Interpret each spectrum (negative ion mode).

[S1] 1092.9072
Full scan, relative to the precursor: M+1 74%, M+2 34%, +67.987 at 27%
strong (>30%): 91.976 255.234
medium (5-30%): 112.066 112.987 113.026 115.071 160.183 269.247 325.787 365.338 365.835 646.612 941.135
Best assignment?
Low-mass fragments fit 160.183 C8H22N3-, 113.026 C5H5O3-. RT 20.0 min. Energy setting: 27.5.

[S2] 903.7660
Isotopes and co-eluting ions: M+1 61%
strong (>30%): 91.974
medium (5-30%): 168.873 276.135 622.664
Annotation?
Best ion formula, uncertain: C56H103O8-. RT 21.1 min. Energy setting: 27.5.

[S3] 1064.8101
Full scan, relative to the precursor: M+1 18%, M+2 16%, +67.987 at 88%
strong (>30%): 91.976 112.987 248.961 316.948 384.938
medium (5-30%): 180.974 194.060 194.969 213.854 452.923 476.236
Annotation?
Reads as salt cluster ion (C16H12O28F6Na13-). Confidence 0.74. RT 36.8 min. Energy setting: 27.5.

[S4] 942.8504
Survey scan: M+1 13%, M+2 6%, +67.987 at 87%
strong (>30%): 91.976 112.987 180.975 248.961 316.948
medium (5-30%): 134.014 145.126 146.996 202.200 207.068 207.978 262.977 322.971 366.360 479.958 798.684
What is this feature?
Reads as salt cluster ion (C15H16O28Na13-). Confidence 0.63. RT 36.8 min. Energy setting: 27.5.

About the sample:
Organism or sample type: Mus musculus
MS platform: Thermo Q Exactive Orbitrap
Material: blood plasma
Medium: linoleic acid-enriched diet
Treatment: vehicle
Sample metadata: sample source: Plasma; chromatography: Reversed phase; Thermo Acclaim C30 (150 x 2.1mm,3um); diet: LA
Dataset: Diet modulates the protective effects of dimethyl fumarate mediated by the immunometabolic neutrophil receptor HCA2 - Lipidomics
